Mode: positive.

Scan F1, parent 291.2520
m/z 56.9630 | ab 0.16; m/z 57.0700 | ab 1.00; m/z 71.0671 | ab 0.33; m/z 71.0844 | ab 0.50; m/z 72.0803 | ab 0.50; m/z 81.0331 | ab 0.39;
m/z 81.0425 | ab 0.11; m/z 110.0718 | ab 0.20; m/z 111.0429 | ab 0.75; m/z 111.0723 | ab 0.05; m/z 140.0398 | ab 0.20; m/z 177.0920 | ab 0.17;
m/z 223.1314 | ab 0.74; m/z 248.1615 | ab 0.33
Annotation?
Best ion formula, uncertain: C16H35O4+. A better scan would help confirm this. RT = 2.1 min

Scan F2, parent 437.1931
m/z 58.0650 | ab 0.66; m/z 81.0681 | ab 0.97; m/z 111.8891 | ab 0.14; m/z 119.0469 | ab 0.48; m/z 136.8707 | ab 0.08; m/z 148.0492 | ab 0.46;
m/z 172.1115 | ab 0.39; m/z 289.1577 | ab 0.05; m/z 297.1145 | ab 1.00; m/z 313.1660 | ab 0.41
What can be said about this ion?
Ion C24H30NaO6+, likely [M+Na]+ of C24H30O6; structure open. A better scan would help confirm this. (p = 0.72). RT = 2.1 min.
Ranked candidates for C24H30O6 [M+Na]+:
- Eplerenone, COC(=O)C1CC2=CC(=O)CCC2(C)C23OC2CC2(C)C(CCC24CCC(=O)O4)C13: 0.31
- none of these: 0.69
Fragment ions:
- 119.0469 C6H8NaO+
- 289.1577 C21H21O+
- 313.1660 C16H25O6+

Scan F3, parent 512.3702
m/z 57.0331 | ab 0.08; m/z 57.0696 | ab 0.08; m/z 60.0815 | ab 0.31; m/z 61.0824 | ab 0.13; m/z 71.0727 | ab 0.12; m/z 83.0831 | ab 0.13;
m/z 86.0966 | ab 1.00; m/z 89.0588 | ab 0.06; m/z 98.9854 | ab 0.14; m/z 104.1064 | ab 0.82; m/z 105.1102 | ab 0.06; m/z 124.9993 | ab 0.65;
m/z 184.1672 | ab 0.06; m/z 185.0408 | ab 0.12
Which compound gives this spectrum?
Ion C25H55NO7P+, likely [M+H]+ of C25H54NO7P; structure open. Likely class: Glycerophospholipids. (p = 0.89). RT = 2.0 min.
Ranked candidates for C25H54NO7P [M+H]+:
- 1-O-(2-methoxyhexadecyl)-glycerol-3-phosphocholine, CCCCCCCCCCCCCCC(COCC(O)COP(=O)([O-])OCC[N+](C)(C)C)OC: 0.30
- none of these: 0.70
Fragment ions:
- 57.0331 C3H5O+
- 57.0696 C4H9+
- 60.0815 C3H10N+
- 86.0966 C5H12N+
- 104.1064 C5H14NO+
- 124.9993 C2H6O4P+

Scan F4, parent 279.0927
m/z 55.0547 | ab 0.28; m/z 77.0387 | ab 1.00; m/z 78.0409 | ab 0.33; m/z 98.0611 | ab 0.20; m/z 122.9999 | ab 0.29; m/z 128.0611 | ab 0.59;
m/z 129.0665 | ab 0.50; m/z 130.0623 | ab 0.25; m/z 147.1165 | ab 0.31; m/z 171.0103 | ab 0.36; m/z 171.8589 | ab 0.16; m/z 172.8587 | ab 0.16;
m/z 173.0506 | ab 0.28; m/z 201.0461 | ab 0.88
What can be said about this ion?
The ion is C18H16OP+. RT = 2.1 min

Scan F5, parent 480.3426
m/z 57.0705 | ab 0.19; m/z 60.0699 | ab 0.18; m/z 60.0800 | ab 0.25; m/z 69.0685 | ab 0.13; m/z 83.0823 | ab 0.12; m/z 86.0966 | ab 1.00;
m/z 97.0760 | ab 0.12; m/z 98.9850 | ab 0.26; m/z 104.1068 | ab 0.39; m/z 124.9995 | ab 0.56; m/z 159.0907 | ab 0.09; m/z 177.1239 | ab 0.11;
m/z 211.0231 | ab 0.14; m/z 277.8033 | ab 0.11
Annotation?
Ion C24H51NO6P+, likely [M+H]+ of C24H50NO6P; structure open. Likely class: Glycerophospholipids. (p = 0.84). RT = 2.1 min.
Fragment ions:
- 57.0705 C4H9+
- 60.0800 C3H10N+
- 86.0966 C5H12N+
- 98.9850 H4O4P+
- 104.1068 C5H14NO+
- 124.9995 C2H6O4P+

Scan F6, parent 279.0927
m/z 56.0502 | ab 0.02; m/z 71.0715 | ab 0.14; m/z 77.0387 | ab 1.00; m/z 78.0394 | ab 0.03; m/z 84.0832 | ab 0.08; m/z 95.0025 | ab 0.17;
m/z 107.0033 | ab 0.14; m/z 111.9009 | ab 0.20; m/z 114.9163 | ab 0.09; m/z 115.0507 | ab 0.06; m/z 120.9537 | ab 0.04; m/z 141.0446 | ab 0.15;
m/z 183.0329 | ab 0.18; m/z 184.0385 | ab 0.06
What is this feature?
The ion is C18H16OP+. RT = 2.2 min

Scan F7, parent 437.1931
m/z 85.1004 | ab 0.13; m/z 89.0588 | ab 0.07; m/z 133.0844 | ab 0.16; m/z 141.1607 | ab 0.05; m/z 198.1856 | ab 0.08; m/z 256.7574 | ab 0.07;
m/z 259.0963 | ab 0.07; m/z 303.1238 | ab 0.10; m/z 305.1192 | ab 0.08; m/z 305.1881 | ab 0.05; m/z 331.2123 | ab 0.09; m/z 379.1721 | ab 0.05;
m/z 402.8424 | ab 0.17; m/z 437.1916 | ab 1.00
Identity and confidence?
The ion is C24H30NaO6+. A better scan would help confirm this. RT = 2.1 min

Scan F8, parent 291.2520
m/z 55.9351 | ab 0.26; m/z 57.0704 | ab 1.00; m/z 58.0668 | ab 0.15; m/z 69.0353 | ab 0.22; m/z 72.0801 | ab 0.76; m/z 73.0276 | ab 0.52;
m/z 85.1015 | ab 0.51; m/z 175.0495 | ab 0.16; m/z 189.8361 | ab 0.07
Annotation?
Ion C16H35O4+, likely [M+H]+ of C16H34O4; structure open. A better scan would help confirm this. (p = 0.83). RT = 2.1 min.
Ranked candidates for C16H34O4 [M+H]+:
- 2-[2-(2-decoxyethoxy)ethoxy]ethanol, CCCCCCCCCCOCCOCCOCCO: 0.35
- none of these: 0.65
Fragment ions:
- 57.0704 C4H9+
- 73.0276 C3H5O2+
- 85.1015 C6H13+

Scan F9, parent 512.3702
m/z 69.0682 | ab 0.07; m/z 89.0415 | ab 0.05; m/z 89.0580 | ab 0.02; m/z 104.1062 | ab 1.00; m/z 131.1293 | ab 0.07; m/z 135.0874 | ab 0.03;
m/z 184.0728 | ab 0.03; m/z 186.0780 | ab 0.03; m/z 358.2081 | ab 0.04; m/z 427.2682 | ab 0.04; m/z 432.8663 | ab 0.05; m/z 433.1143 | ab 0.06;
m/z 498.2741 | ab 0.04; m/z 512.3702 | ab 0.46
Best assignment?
Ion C25H55NO7P+, likely [M+H]+ of C25H54NO7P; structure open. Likely class: Glycerophospholipids. (p = 0.72). RT = 2.0 min.
Ranked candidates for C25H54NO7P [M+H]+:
- 1-O-(2-methoxyhexadecyl)-glycerol-3-phosphocholine, CCCCCCCCCCCCCCC(COCC(O)COP(=O)([O-])OCC[N+](C)(C)C)OC: 0.46
- CCCCCCCCCCCCCCCC(C)(O)OCC(O)COP(=O)([O-])OCC[N+](C)(C)C: 0.05
- CCCCCCCCCCCCCCC(O)COCC(COP(=O)([O-])OCC[N+](C)(C)C)OC: 0.03
- none of these: 0.46
Fragment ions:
- 104.1062 C5H14NO+
- 512.3702 C25H55NO7P+ (precursor)

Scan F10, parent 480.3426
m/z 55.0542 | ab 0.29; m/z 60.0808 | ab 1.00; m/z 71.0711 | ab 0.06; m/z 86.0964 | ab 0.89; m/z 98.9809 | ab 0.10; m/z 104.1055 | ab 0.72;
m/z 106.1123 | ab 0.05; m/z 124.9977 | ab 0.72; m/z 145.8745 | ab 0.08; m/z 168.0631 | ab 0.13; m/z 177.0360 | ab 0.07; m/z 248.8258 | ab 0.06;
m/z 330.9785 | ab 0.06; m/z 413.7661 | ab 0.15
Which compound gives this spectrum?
Tentatively the lipid LPC O-16:1 (C24H50NO6P, [M+H]+). A better scan would help confirm this. (p = 0.66). RT = 2.1 min.
Fragment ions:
- 55.0542 C4H7+
- 60.0808 C3H10N+
- 86.0964 C5H12N+

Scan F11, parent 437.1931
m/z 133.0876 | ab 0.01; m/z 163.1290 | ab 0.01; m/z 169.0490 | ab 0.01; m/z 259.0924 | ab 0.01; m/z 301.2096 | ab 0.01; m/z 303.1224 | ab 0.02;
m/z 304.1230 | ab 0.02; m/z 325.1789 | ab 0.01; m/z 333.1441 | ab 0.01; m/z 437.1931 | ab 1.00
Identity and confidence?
Best ion formula, uncertain: C24H30NaO6+. (p = 0.73). RT = 2.2 min.
Ranked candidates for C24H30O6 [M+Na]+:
- Dimethyldibenzylidene sorbitol, Cc1ccc(C2OC3COC(c4ccc(C)c(C)c4)OC3C(C(O)CO)O2)cc1C: 0.28
- CCc1ccc(C2OC3COC(c4ccc(CC)cc4)OC3C(C(O)CO)O2)cc1: 0.08
- none of these: 0.64
Fragment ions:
- 169.0490 C8H9O4+
- 259.0924 C13H16NaO4+
- 303.1224 C17H19O5+
- 333.1441 C20H22NaO3+
- 437.1931 C24H30NaO6+ (precursor)

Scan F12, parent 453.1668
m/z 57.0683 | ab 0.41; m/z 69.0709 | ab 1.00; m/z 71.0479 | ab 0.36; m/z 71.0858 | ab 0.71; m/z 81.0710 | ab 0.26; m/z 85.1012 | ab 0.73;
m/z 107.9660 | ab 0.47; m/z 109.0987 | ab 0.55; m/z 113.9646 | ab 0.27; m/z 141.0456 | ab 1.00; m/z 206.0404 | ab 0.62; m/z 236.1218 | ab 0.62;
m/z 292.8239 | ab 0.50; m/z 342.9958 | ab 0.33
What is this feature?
Small ions: 85.1012 C6H13+, 71.0858 C5H11+. RT = 2.2 min

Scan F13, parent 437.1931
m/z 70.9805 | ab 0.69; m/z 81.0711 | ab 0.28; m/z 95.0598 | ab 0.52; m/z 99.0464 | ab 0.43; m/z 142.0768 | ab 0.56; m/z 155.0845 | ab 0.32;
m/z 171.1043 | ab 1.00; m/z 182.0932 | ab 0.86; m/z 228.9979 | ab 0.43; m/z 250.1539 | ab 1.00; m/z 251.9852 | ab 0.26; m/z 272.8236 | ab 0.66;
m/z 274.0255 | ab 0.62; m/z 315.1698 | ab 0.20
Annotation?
Best ion formula, uncertain: C24H30NaO6+. A better scan would help confirm this. Some main peaks are unassigned, so the spectrum may be mixed. RT = 2.0 min

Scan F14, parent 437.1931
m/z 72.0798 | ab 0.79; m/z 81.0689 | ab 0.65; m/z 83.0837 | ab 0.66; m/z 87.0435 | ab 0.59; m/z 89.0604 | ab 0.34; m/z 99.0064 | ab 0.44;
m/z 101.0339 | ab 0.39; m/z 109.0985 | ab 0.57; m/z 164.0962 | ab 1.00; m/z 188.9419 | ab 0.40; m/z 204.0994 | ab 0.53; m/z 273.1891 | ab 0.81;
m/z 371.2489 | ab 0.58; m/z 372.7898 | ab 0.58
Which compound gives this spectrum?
Small ions: 101.0339 C3H5N2O2+, 89.0604 C4H9O2+, 87.0435 C4H7O2+, 81.0689 C6H9+, 72.0798 C4H10N+. Commonly read as 89.0604 (polyethylene glycol unit), though other structures fit. RT = 2.1 min

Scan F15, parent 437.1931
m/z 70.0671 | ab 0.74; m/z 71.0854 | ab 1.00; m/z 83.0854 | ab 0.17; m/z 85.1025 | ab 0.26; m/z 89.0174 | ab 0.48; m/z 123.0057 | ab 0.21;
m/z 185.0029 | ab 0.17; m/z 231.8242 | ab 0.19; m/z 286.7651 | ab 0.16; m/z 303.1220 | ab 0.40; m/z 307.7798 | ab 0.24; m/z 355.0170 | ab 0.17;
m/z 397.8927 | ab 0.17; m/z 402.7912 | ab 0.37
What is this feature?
Small ions: 83.0854 C6H11+, 71.0854 C5H11+. RT = 2.0 min

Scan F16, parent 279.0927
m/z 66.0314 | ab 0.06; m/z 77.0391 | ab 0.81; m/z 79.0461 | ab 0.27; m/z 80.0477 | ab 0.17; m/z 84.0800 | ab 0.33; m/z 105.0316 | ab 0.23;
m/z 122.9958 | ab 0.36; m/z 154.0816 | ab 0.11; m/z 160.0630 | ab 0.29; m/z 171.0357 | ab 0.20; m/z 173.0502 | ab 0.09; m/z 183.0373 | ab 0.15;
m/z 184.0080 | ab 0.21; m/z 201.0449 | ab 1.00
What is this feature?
Neutral losses: C6H6 to 201.0449. Small ions: 84.0800 C5H10N+, 77.0391 C6H5+. Commonly read as 84.0800 (lysine or pipecolate immonium), though other structures fit. Ranked ion formulas (unconfirmed): C10H20N2O3PS+ (64% of fragment height). RT = 2.1 min

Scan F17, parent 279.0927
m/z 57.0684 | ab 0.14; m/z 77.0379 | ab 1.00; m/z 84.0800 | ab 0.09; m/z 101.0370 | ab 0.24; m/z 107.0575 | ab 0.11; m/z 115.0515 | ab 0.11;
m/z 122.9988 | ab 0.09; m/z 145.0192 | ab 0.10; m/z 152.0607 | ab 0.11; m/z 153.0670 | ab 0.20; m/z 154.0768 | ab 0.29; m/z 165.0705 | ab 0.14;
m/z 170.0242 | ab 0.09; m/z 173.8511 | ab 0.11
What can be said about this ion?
Best ion formula, uncertain: C18H16OP+. RT = 2.1 min

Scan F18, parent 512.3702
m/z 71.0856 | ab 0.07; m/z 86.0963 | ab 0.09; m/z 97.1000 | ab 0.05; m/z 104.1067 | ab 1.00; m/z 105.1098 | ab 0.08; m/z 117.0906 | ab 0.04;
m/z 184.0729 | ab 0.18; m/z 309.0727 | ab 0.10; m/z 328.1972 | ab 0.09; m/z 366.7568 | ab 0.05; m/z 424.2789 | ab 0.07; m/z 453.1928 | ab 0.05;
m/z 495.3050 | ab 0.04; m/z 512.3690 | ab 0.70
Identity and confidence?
Ion C25H55NO7P+, likely [M+H]+ of C25H54NO7P; structure open. Likely class: Glycerophospholipids. A better scan would help confirm this. (p = 0.86). RT = 2.0 min.
Ranked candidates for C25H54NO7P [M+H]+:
- 1-O-(2-methoxyhexadecyl)-glycerol-3-phosphocholine, CCCCCCCCCCCCCCC(COCC(O)COP(=O)([O-])OCC[N+](C)(C)C)OC: 0.29
- CCCCCCCCCCCCCCCCCOCC(COP(=O)([O-])OCC[N+](C)(C)C)OO: 0.10
- CCCCCCCCCCCCCCC(O)COCC(COP(=O)([O-])OCC[N+](C)(C)C)OC: 0.03
- CCCCCCCCCCCCCCCC(C)(O)OCC(O)COP(=O)([O-])OCC[N+](C)(C)C: 0.03
- none of these: 0.55
Fragment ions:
- 71.0856 C5H11+
- 86.0963 C5H12N+
- 104.1067 C5H14NO+
- 184.0729 C5H15NO4P+
- 512.3690 C25H55NO7P+ (precursor)

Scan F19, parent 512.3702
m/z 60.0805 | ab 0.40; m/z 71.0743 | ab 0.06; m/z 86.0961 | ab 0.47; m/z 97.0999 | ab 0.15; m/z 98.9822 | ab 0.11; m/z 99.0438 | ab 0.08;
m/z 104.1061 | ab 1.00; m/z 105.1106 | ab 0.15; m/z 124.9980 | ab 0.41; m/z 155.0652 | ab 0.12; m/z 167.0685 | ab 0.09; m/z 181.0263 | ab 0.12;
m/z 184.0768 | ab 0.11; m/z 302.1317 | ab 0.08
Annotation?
Ion C25H55NO7P+, likely [M+H]+ of C25H54NO7P; structure open. Likely class: Glycerophospholipids. A better scan would help confirm this. (p = 0.79). RT = 2.1 min.
Ranked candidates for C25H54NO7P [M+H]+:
- 1-O-(2-methoxyhexadecyl)-glycerol-3-phosphocholine, CCCCCCCCCCCCCCC(COCC(O)COP(=O)([O-])OCC[N+](C)(C)C)OC: 0.31
- CCCCCCCCCCCCCCC(O)COCC(COP(=O)([O-])OCC[N+](C)(C)C)OC: 0.10
- CCCCCCCCCCCCCCCC(C)(O)OCC(O)COP(=O)([O-])OCC[N+](C)(C)C: 0.08
- none of these: 0.51
Fragment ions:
- 60.0805 C3H10N+
- 86.0961 C5H12N+
- 99.0438 C5H7O2+
- 104.1061 C5H14NO+
- 181.0263 C5H10O5P+

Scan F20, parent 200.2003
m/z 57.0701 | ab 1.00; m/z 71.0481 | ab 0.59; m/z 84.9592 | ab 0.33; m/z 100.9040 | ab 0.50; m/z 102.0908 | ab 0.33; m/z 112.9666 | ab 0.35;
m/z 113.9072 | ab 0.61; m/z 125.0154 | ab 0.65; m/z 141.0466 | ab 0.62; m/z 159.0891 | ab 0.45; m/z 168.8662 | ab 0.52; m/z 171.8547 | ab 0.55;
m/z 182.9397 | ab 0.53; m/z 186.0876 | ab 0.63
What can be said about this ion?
Best ion formula, uncertain: C12H26NO+. Some main peaks are unassigned, so the spectrum may be mixed. RT = 2.0 min

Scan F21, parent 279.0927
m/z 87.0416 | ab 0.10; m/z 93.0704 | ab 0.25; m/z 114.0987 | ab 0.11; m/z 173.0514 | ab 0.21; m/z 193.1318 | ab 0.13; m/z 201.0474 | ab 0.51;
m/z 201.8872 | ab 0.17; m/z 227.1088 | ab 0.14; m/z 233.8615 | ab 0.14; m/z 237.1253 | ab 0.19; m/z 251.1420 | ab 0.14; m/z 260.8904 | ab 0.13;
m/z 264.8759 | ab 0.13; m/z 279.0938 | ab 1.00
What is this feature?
The ion is C18H16OP+. RT = 2.1 min

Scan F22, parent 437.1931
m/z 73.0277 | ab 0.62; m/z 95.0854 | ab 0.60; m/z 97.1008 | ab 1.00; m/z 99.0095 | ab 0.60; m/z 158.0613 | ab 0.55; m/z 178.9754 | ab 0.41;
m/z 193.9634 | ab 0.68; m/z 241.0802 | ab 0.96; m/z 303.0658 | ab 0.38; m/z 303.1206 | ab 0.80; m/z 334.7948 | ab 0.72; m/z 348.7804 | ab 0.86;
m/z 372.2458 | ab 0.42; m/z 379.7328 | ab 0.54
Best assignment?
Best ion formula, uncertain: C24H30NaO6+. Some main peaks are unassigned, so the spectrum may be mixed. RT = 2.2 min

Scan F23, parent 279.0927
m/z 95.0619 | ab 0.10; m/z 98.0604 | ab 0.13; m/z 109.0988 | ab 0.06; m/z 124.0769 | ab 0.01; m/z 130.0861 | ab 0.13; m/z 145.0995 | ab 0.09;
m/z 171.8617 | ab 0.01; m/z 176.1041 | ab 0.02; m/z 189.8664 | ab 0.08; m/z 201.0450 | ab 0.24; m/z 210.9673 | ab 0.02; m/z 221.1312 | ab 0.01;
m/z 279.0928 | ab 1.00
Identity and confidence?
The ion is C18H16OP+. A better scan would help confirm this. RT = 2.1 min

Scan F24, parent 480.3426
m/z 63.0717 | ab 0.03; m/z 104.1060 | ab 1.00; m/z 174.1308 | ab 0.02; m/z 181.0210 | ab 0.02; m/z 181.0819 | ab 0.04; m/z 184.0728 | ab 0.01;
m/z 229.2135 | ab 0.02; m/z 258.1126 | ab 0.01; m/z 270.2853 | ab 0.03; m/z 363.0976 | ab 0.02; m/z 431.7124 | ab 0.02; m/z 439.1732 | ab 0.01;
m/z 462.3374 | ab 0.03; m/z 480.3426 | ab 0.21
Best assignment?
The ion is C24H51NO6P+. Likely class: Glycerophospholipids. A better scan would help confirm this. (p = 0.98). RT = 2.1 min.
Fragment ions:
- 104.1060 C5H14NO+
- 480.3426 C24H51NO6P+ (precursor)

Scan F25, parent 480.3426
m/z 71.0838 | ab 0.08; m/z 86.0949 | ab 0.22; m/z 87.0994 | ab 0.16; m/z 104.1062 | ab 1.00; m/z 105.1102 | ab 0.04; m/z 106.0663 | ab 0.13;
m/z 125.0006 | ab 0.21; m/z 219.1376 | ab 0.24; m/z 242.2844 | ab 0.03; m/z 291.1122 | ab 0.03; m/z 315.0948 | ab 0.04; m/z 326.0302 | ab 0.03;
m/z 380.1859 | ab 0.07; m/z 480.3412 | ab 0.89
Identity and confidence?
Likely the lipid LPC O-16:1 (C24H50NO6P, [M+H]+). (p = 0.85). RT = 2.1 min.
Fragment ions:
- 104.1062 C5H14NO+
- 125.0006 C2H6O4P+
- 219.1376 C14H19O2+
- 480.3412 C24H51NO6P+ (precursor)

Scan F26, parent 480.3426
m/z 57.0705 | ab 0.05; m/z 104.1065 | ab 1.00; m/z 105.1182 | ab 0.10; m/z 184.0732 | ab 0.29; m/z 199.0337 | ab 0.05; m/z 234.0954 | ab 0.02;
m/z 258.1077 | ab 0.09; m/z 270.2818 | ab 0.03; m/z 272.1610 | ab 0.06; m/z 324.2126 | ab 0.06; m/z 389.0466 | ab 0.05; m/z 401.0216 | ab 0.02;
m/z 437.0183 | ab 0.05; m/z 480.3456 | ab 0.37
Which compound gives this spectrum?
Likely the lipid LPC O-16:1 (C24H50NO6P, [M+H]+). (p = 0.84). RT = 2.1 min.
Fragment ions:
- 57.0705 C4H9+
- 104.1065 C5H14NO+
- 184.0732 C5H15NO4P+
- 272.1610 C10H27NO5P+
- 480.3456 C24H51NO6P+ (precursor)

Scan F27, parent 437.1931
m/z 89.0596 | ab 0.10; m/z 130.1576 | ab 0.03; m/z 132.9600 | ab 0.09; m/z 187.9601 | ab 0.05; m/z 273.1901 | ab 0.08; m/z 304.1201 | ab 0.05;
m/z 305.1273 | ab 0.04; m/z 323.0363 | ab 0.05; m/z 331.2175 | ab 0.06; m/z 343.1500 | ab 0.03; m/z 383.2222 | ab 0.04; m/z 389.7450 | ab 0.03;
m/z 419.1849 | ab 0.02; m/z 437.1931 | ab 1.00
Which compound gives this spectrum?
Best ion formula, uncertain: C24H30NaO6+. A better scan would help confirm this. RT = 2.1 min

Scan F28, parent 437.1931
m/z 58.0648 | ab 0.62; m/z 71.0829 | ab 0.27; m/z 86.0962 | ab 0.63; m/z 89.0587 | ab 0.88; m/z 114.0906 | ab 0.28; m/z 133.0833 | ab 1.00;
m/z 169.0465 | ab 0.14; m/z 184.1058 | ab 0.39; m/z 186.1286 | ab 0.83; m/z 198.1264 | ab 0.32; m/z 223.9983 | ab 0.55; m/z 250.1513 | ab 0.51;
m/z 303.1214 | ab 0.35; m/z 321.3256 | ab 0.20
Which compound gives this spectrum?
Small ions: 89.0587 C4H9O2+, 86.0962 C5H12N+, 58.0648 C3H8N+. Commonly read as 89.0587 (polyethylene glycol unit), 86.0962 (leucine or isoleucine immonium), though other structures fit. RT = 2.1 min

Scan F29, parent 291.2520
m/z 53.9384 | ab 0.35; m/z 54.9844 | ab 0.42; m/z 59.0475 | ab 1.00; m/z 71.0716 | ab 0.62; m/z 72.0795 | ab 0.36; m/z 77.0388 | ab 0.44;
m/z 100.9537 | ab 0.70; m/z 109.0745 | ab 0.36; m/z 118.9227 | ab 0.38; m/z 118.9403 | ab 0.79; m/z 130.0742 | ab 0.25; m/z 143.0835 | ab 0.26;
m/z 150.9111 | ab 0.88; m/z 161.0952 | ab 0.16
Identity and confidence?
Best ion formula, uncertain: C16H35O4+. A better scan would help confirm this. Some main peaks are unassigned, so the spectrum may be mixed. RT = 2.1 min

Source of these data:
Sample origin: Tunicata
Instrument: 6545 Q-TOF LC/MS
Preparation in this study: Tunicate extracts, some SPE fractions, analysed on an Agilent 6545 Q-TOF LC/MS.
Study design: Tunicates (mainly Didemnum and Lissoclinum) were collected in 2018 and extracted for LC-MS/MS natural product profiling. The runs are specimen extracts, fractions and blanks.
Material: tunicate
Method: Agilent 6545 Q-TOF LC/MS
Data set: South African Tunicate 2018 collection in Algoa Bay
